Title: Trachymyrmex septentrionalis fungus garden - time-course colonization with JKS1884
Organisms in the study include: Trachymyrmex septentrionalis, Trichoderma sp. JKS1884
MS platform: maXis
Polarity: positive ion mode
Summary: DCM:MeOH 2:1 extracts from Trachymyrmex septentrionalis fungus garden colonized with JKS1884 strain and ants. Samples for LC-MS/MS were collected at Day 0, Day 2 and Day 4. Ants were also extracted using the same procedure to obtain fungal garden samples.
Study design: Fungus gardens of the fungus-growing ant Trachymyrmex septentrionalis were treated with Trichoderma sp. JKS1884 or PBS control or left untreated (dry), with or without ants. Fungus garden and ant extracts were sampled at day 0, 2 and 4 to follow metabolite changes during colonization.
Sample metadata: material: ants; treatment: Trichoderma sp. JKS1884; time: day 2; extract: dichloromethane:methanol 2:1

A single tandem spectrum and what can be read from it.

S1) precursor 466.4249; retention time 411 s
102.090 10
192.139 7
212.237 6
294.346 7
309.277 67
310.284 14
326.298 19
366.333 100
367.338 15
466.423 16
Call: Ion formula C29H56NO3+; adduct and structure open. A better scan would help confirm this.
